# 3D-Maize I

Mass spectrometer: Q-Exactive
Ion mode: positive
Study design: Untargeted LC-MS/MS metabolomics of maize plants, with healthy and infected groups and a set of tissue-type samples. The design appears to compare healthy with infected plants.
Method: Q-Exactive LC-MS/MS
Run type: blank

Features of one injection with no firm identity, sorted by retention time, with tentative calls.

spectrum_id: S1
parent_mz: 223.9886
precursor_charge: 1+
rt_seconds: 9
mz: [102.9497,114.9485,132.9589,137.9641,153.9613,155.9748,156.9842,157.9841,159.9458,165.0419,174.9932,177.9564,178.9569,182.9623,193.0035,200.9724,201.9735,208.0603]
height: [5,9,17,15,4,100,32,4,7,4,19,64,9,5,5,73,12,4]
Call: Likely inorganic or metal-containing ion. Confidence 0.80.

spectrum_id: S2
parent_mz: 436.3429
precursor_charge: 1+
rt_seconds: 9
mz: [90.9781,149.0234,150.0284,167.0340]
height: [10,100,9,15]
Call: Ion C26H46NO4+, likely [M+NH4]+ of C26H42O4; structure open. Likely class: Benzene and substituted derivatives. Confidence 0.83.
Fragment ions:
- m/z 149.0234 C8H5O3+
- m/z 167.0340 C8H7O4+
Chance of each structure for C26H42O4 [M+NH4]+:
- Dinonyl phthalate, CCCCCCCCCOC(=O)c1ccccc1C(=O)OCCCCCCCCC, p=0.10
- dinonan-2-yl benzene-1,3-dicarboxylate, CCCCCCCC(C)OC(=O)c1cccc(C(=O)OC(C)CCCCCCC)c1, p=0.03
- Di(2,6-dimethyl-4-heptyl) phthalate, CC(C)CC(CC(C)C)OC(=O)c1ccccc1C(=O)OC(CC(C)C)CC(C)C, p=0.03
- something else, p=0.84

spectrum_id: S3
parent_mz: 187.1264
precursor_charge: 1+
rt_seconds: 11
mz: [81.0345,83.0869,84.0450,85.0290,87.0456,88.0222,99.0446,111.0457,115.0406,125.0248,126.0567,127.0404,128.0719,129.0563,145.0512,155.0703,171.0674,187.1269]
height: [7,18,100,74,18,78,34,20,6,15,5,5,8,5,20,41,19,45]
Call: Tentative composition C9H19N2S+. The call may need more than this one scan. Much of the strong signal is not assigned to this ion.

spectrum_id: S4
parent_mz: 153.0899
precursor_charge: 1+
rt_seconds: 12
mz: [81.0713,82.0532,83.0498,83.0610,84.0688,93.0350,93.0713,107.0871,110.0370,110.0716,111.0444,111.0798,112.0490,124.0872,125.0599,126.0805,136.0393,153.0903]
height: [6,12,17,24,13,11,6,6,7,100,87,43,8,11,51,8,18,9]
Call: Neutral losses: C2H4 to 125.0599, C2H2O to 111.0798, C3H6 to 111.0444. Fragments with one fitting formula: 125.0599 C7H9O2+, 124.0872 C6H10N3+, 111.0444 C6H7O2+, 110.0716 C5H8N3+, 83.0610 C4H7N2+, 83.0498 C5H7O+. Commonly read as 110.0716 (histidine immonium), though other structures fit.

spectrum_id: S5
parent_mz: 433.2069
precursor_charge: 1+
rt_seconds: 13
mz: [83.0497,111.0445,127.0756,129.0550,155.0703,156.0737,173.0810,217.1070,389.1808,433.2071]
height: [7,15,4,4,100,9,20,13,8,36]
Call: [M+H]+ of C20H32O10; best candidate, uncertain: 1,4,7,14,17,20-hexaoxacyclohexacosane-8,13,21,26-tetrone, O=C1CCCCC(=O)OCCOCCOC(=O)CCCCC(=O)OCCOCCO1. Likely class: Carboxylic acids and derivatives. Confidence 0.67.
Fragment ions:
- m/z 83.0497 C5H7O+
- m/z 111.0445 C6H7O2+
- m/z 127.0756 C7H11O2+
- m/z 155.0703 C8H11O3+
- m/z 173.0810 C8H13O4+
- m/z 389.1808 C18H29O9+
- m/z 433.2071 C20H33O10+ (precursor)
Chance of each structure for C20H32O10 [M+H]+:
- 1,4,7,14,17,20-hexaoxacyclohexacosane-8,13,21,26-tetrone, O=C1CCCCC(=O)OCCOCCOC(=O)CCCCC(=O)OCCOCCO1, p=0.67
- something else, p=0.33

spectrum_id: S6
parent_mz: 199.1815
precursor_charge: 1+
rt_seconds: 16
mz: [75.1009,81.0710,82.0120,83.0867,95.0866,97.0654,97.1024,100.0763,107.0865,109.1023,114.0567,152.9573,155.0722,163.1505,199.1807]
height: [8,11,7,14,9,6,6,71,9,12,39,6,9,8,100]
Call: Tentative composition C11H23N2O+. Confidence 0.64.
Fragment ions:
- m/z 81.0710 C6H9+
- m/z 83.0867 C6H11+
- m/z 95.0866 C7H11+
- m/z 97.0654 C6H9O+
- m/z 97.1024 C7H13+
- m/z 100.0763 C5H10NO+
- m/z 107.0865 C8H11+
- m/z 109.1023 C8H13+
- m/z 199.1807 C11H23N2O+ (precursor)

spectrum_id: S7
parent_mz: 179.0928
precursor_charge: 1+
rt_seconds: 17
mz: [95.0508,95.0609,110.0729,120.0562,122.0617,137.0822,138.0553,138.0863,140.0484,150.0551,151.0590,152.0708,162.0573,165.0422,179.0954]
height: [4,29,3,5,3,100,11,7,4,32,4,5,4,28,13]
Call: Tentative composition C8H11N4O+. Confidence 0.71.
Fragment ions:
- m/z 95.0609 C5H7N2+
- m/z 120.0562 C6H6N3+
- m/z 137.0822 C6H9N4+
- m/z 150.0551 C6H6N4O+•
- m/z 179.0954 C8H11N4O+ (precursor)

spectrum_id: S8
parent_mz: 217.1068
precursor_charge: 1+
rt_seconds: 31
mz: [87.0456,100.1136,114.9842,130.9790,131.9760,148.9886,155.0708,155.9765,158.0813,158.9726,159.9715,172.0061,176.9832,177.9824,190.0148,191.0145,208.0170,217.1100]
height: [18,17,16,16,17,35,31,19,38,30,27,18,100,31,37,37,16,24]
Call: Composition C10H17O5+; not identified further. This scan alone may not settle the call. Much of the strong signal is not assigned to this ion.

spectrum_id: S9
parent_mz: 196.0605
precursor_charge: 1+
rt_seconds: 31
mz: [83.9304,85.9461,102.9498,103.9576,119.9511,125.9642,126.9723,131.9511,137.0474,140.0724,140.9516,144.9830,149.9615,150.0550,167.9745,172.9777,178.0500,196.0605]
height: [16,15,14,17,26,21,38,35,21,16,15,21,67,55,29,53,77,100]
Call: Ion C9H10NO4+, likely [M+H]+ of C9H9NO4; structure open. Much of the strong signal is not assigned to this ion.

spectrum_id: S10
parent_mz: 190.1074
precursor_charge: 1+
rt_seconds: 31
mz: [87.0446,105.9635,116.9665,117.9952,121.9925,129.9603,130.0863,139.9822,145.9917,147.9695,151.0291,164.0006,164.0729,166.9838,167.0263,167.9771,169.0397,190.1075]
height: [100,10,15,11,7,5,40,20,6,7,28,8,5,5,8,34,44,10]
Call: Composition C8H16NO4+; not identified further. This scan alone may not settle the call. Much of the strong signal is not assigned to this ion.

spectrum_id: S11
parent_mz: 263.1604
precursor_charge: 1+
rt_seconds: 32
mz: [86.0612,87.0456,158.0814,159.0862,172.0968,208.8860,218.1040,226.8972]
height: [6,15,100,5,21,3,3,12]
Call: Tentative composition C11H23N2O5+. Confidence 0.80.
Fragment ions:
- m/z 86.0612 C4H8NO+
- m/z 158.0814 C7H12NO3+
- m/z 172.0968 C8H14NO3+
Chance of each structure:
- NCCOCCOCCNC(=O)CCCC(=O)O as [M+H]+, p=0.06
- 2-(butanoylamino)-5-ethoxy-5-oxopentanoic acid, CCCC(=O)NC(CCC(=O)OCC)C(=O)O as [M+NH4]+, p=0.06
- something else, p=0.88

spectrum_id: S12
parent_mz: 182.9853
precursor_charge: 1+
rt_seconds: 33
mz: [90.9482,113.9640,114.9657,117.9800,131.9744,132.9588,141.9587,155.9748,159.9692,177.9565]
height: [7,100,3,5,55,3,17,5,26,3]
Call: Likely inorganic or metal-containing ion. Confidence 0.80.

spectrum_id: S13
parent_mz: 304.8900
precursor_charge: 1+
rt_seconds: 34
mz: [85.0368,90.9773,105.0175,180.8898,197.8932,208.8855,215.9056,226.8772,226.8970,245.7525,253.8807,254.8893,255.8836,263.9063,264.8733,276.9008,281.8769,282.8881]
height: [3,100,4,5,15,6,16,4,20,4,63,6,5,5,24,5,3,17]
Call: Likely inorganic or metal-containing ion. Confidence 0.80.

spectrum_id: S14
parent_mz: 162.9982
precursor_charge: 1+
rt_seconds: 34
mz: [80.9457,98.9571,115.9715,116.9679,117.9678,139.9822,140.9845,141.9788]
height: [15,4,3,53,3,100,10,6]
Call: Likely inorganic or metal-containing ion. Confidence 0.80.

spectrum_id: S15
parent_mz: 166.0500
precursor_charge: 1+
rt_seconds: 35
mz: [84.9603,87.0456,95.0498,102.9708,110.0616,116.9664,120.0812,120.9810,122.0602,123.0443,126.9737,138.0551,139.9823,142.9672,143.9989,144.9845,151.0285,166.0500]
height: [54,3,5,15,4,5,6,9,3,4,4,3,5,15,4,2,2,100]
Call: Likely metal adduct ion. Confidence 0.65.

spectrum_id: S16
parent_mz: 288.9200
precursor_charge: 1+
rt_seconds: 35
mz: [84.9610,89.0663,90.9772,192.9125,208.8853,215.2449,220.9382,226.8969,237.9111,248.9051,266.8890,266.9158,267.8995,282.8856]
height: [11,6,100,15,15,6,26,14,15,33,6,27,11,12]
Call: Likely inorganic or metal-containing ion. Confidence 0.65.

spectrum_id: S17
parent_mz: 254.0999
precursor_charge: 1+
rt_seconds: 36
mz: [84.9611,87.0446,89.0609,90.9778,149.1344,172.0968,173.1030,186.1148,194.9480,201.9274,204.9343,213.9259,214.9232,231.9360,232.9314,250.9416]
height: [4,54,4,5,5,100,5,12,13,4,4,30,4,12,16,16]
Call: [M+Na]+ of C10H17NO5; best candidate, uncertain: 2-[acetyl(2-acetyloxyethyl)amino]ethyl acetate, CC(=O)OCCN(CCOC(C)=O)C(C)=O. Confidence 0.55.
Fragment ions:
- m/z 87.0446 C4H7O2+
- m/z 172.0968 C8H14NO3+
Chance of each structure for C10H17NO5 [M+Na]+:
- 2-[acetyl(2-acetyloxyethyl)amino]ethyl acetate, CC(=O)OCCN(CCOC(C)=O)C(C)=O, p=0.55
- something else, p=0.45

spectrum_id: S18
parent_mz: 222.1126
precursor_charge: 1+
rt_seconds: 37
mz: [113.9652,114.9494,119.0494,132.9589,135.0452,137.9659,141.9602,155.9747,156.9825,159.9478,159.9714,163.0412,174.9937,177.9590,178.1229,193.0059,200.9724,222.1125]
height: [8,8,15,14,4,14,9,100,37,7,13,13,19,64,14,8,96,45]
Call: Tentative composition C12H16NO3+. This ion alone may not settle the call. Much of the strong signal is not assigned to this ion.

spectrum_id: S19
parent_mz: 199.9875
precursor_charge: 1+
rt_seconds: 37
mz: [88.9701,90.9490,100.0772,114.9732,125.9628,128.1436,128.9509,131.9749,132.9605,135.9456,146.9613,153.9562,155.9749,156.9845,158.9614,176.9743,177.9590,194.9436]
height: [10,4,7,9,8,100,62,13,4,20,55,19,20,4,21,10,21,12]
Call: Likely inorganic or metal-containing ion. Confidence 0.80.

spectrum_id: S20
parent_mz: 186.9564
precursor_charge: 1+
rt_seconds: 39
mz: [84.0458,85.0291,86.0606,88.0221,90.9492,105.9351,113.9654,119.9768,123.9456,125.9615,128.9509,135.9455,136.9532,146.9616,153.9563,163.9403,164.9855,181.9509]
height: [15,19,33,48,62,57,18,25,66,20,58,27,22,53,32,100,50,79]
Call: Likely inorganic or metal-containing ion. Confidence 0.80.

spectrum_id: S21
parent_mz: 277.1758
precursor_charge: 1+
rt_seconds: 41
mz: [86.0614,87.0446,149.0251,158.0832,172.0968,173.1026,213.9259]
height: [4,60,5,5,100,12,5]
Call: Tentative composition C12H25N2O5+. Confidence 0.90.
Fragment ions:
- m/z 87.0446 C4H7O2+
- m/z 172.0968 C8H14NO3+

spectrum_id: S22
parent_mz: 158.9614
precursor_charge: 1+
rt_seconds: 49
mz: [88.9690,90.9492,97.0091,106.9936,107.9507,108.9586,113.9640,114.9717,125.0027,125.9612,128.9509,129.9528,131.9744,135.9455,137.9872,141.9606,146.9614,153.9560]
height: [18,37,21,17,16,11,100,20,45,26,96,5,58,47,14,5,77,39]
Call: Likely inorganic or metal-containing ion. Confidence 0.80.

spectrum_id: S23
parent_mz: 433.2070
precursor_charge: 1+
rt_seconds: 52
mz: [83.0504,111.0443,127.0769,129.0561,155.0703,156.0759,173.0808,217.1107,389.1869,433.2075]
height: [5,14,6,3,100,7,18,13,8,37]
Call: [2M+H]+ of C10H16O5; best candidate, uncertain: Lactone G (AA-DEG), O=C1CCCCC(=O)OCCOCCO1. This ion alone may not settle the call. Confidence 0.66.
Fragment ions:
- m/z 83.0504 C5H7O+
- m/z 111.0443 C6H7O2+
- m/z 127.0769 C7H11O2+
- m/z 155.0703 C8H11O3+
- m/z 173.0808 C8H13O4+
- m/z 433.2075 C20H33O10+ (precursor)

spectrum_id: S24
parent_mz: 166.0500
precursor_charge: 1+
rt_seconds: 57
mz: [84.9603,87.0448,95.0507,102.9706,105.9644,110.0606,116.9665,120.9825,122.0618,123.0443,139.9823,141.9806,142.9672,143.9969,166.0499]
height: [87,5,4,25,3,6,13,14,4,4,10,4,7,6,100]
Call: Likely metal adduct ion. Confidence 0.65.

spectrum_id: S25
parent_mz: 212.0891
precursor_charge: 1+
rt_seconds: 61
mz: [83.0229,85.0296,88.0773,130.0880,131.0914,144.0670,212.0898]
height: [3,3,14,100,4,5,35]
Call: Composition C8H15NNaO4+; not identified further. This scan alone may not settle the call. Much of the strong signal is not assigned to this ion.
